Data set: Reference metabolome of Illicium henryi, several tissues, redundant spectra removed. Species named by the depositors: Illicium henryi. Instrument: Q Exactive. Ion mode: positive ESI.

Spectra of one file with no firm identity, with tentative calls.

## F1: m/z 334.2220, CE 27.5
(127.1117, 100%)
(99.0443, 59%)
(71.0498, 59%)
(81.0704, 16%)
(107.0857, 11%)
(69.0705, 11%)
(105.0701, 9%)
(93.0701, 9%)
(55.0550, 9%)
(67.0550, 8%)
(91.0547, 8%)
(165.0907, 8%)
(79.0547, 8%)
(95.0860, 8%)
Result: Tentative composition C16H32NO6+.
Fragment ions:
- m/z 55.0550 C4H7+
- m/z 67.0550 C5H7+
- m/z 69.0705 C5H9+
- m/z 71.0498 C4H7O+
- m/z 79.0547 C6H7+
- m/z 81.0704 C6H9+
- m/z 91.0547 C7H7+
- m/z 93.0701 C7H9+
- m/z 95.0860 C7H11+
- m/z 99.0443 C5H7O2+
- m/z 105.0701 C8H9+
- m/z 107.0857 C8H11+
- m/z 127.1117 C8H15O+
- m/z 165.0907 C10H13O2+ (C6H19NO4 lost)

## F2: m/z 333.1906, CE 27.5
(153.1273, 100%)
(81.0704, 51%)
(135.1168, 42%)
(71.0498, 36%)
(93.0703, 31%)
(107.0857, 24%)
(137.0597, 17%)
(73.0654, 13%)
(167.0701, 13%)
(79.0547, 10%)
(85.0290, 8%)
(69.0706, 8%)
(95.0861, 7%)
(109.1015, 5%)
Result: C16H29O7+; most likely C16H28O7 as [M+H]+. No structure assigned.
Fragment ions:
- m/z 69.0706 C5H9+
- m/z 71.0498 C4H7O+
- m/z 73.0654 C4H9O+
- m/z 79.0547 C6H7+
- m/z 81.0704 C6H9+
- m/z 85.0290 C4H5O2+
- m/z 93.0703 C7H9+
- m/z 95.0861 C7H11+
- m/z 107.0857 C8H11+
- m/z 109.1015 C8H13+
- m/z 135.1168 C10H15+ (C6H14O7 lost)
- m/z 137.0597 C8H9O2+ (C8H20O5 lost)
- m/z 153.1273 C10H17O+ (C6H12O6 lost)
- m/z 167.0701 C9H11O3+ (C7H18O4 lost)

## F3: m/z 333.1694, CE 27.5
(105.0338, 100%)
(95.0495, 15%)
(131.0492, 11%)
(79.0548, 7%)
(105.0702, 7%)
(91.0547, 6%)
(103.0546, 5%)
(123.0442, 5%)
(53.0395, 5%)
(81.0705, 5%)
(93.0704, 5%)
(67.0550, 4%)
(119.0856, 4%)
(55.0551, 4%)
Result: C19H25O5+; most likely C19H24O5 as [M+H]+. No structure assigned.
Fragment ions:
- m/z 53.0395 C4H5+
- m/z 67.0550 C5H7+
- m/z 79.0548 C6H7+
- m/z 81.0705 C6H9+
- m/z 91.0547 C7H7+
- m/z 93.0704 C7H9+
- m/z 95.0495 C6H7O+
- m/z 103.0546 C8H7+
- m/z 105.0338 C7H5O+
- m/z 105.0702 C8H9+
- m/z 119.0856 C9H11+
- m/z 123.0442 C7H7O2+
- m/z 131.0492 C9H7O+
